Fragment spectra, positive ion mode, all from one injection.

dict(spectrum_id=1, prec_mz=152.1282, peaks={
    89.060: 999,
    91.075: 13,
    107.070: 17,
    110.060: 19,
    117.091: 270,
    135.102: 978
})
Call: Likely 2-(2-Ethoxyethoxy)ethanol, CCOCCOCCO (C6H14O3, [M+NH4]+). Elutes at 2.3 min.
Chance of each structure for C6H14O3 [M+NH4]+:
  77% 2-(2-Ethoxyethoxy)ethanol, CCOCCOCCO
  23% not listed
Fragment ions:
  135.102: C6H15O3+ (NH3 lost)
  117.091: C6H13O2+ (H2O + NH3 lost)
  89.060: C4H9O2+ (C2H9NO lost)

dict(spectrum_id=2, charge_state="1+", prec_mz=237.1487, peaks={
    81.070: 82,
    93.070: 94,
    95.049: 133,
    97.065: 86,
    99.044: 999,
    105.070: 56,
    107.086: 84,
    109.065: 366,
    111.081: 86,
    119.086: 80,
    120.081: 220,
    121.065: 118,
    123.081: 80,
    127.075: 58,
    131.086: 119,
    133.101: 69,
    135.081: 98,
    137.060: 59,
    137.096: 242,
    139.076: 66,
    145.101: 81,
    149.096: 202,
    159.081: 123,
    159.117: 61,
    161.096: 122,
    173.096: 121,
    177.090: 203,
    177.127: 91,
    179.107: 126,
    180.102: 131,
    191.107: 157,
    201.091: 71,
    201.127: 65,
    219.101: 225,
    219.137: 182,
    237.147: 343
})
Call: Tentative formulas, best first: C14H21O3+, score 0.82. Assuming C14H21O3+: fragment formulas: 201.127 C14H17O+, 191.107 C12H15O2+, 179.107 C11H15O2+, 177.127 C12H17O+, 173.096 C12H13O+, 161.096 C11H13O+, 159.117 C12H15+, 159.081 C11H11O+, 145.101 C11H13+, 139.076 C8H11O2+, 137.096 C9H13O+, 137.060 C8H9O2+, 131.086 C10H11+, 127.075 C7H11O2+, 121.065 C8H9O+, 119.086 C9H11+, 111.081 C7H11O+, 109.065 C7H9O+, 107.086 C8H11+, 105.070 C8H9+, 99.044 C5H7O2+, 97.065 C6H9O+, 95.049 C6H7O+, 93.070 C7H9+, 81.070 C6H9+. Losses from the precursor: C2H6O to 191.107. Elutes at 3.7 min.

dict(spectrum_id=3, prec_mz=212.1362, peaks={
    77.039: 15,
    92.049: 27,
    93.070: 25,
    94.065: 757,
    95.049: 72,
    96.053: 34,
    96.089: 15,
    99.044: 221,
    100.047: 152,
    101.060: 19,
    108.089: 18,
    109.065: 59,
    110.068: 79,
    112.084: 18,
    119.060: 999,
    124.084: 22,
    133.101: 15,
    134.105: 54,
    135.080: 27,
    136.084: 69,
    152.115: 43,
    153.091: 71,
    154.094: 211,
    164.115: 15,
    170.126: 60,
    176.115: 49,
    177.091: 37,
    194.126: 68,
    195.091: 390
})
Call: Composition C12H19O3+; not identified further. The selected precursor is its M+1 isotope peak. Elutes at 4.1 min.

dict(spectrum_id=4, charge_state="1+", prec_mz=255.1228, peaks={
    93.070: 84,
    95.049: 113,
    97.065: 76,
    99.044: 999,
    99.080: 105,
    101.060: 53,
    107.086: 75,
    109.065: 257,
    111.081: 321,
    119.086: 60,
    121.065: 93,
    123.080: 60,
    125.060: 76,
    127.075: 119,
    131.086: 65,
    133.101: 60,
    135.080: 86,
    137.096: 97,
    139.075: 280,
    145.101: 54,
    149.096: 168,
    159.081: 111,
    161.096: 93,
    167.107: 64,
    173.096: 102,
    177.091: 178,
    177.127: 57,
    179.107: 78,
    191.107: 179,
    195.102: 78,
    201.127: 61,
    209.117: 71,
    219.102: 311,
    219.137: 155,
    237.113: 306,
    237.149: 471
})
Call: C13H19O5+; most likely C13H18O5 as [M+H]+. No structure assigned. Elutes at 4.1 min.
Fragment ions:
  237.113: C13H17O4+ (H2O lost)
  219.102: C13H15O3+ (2 H2O lost)
  209.117: C12H17O3+ (CH2O2 lost)
  195.102: C11H15O3+ (C2H4O2 lost)
  191.107: C12H15O2+ (CH2O2 + H2O lost)
  179.107: C11H15O2+ (C2H4O3 lost)
  177.127: C12H17O+ (CH2O4 lost)
  177.091: C11H13O2+ (C2H6O3 lost)
  173.096: C12H13O+ (CH6O4 lost)
  167.107: C10H15O2+ (C3H4O3 lost)
  161.096: C11H13O+ (C2H6O4 lost)
  159.081: C11H11O+ (C2H8O4 lost)
  145.101: C11H13+
  139.075: C8H11O2+
  137.096: C9H13O+
  131.086: C10H11+
  127.075: C7H11O2+
  125.060: C7H9O2+
  121.065: C8H9O+
  119.086: C9H11+
  111.081: C7H11O+
  109.065: C7H9O+
  107.086: C8H11+
  101.060: C5H9O2+
  99.080: C6H11O+
  99.044: C5H7O2+
  97.065: C6H9O+
  95.049: C6H7O+
  93.070: C7H9+

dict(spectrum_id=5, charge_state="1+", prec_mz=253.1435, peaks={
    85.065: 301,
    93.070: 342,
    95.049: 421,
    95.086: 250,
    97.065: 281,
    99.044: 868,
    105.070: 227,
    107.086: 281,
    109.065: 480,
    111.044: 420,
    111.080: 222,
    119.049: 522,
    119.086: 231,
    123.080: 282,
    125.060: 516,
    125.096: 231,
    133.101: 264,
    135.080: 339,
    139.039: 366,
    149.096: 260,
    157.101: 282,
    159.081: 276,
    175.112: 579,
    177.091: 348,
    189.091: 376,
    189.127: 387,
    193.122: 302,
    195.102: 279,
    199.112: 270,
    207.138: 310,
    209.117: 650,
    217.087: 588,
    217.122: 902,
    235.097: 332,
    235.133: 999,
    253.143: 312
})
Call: Composition C14H21O4+; not identified further. A better scan would help confirm this. Elutes at 4.4 min.
Fragment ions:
  253.143: C14H21O4+ precursor
  235.133: C14H19O3+ (H2O lost)
  217.122: C14H17O2+ (2 H2O lost)
  209.117: C12H17O3+ (C2H4O lost)
  207.138: C13H19O2+ (CH2O2 lost)
  199.112: C14H15O+ (3 H2O lost)
  195.102: C11H15O3+ (C3H6O lost)
  193.122: C12H17O2+ (C2H4O2 lost)
  189.127: C13H17O+ (CH2O2 + H2O lost)
  189.091: C12H13O2+ (C2H8O2 lost)
  177.091: C11H13O2+ (C3H8O2 lost)
  175.112: C12H15O+ (C2H6O3 lost)
  159.081: C11H11O+ (C3H10O3 lost)
  157.101: C12H13+ (C2H8O4 lost)
  139.039: C7H7O3+
  125.096: C8H13O+
  125.060: C7H9O2+
  119.086: C9H11+
  119.049: C8H7O+
  111.080: C7H11O+
  111.044: C6H7O2+
  109.065: C7H9O+
  107.086: C8H11+
  105.070: C8H9+
  99.044: C5H7O2+
  97.065: C6H9O+
  95.086: C7H11+
  95.049: C6H7O+
  93.070: C7H9+
  85.065: C5H9O+

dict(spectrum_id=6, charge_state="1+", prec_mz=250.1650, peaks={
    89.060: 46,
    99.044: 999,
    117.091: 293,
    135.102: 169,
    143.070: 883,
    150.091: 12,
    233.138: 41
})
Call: [M+NH4]+ of C11H20O5; best candidate, uncertain: 2-(2-ethoxyethoxy)ethyl 4-oxopentanoate, CCOCCOCCOC(=O)CCC(C)=O. Elutes at 4.9 min.
Chance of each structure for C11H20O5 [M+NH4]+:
  63% 2-(2-ethoxyethoxy)ethyl 4-oxopentanoate, CCOCCOCCOC(=O)CCC(C)=O
  37% not listed
Fragment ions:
  233.138: C11H21O5+ (NH3 lost)
  135.102: C6H15O3+
  117.091: C6H13O2+
  99.044: C5H7O2+
  89.060: C4H9O2+

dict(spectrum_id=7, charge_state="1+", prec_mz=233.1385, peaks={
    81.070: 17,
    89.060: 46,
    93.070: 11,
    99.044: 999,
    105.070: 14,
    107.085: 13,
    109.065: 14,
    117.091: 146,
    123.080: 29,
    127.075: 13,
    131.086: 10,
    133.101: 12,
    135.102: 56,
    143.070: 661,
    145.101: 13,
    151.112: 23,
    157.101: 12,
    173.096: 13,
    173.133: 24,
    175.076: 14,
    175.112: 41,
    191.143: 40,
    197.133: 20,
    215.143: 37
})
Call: [M+H]+ of C11H20O5; best candidate, uncertain: 2-(2-ethoxyethoxy)ethyl 4-oxopentanoate, CCOCCOCCOC(=O)CCC(C)=O. Elutes at 4.9 min.
Chance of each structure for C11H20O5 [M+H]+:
  57% 2-(2-ethoxyethoxy)ethyl 4-oxopentanoate, CCOCCOCCOC(=O)CCC(C)=O
  43% not listed
Fragment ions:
  143.070: C7H11O3+ (C4H10O2 lost)
  135.102: C6H15O3+ (C5H6O2 lost)
  117.091: C6H13O2+
  99.044: C5H7O2+
  89.060: C4H9O2+

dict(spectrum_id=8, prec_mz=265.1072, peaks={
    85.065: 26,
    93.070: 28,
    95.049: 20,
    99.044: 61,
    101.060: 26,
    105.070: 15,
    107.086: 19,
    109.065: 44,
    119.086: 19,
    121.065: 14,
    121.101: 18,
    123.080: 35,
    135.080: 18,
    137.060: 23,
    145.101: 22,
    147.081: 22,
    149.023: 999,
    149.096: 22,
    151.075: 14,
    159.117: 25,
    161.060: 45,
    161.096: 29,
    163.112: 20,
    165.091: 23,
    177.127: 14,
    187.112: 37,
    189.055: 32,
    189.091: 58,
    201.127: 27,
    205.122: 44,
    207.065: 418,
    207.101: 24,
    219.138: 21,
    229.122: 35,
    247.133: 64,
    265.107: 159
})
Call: C14H17O5+; most likely C14H16O5 as [M+H]+. No structure assigned. Elutes at 5.5 min.
Fragment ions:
  265.107: C14H17O5+ precursor
  207.065: C11H11O4+ (C3H6O lost)
  189.091: C12H13O2+ (C2H4O3 lost)
  161.060: C10H9O2+
  149.023: C8H5O3+
  109.065: C7H9O+
  99.044: C5H7O2+

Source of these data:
Source given for the study: environmental samples
MS platform: Q Exactive
Study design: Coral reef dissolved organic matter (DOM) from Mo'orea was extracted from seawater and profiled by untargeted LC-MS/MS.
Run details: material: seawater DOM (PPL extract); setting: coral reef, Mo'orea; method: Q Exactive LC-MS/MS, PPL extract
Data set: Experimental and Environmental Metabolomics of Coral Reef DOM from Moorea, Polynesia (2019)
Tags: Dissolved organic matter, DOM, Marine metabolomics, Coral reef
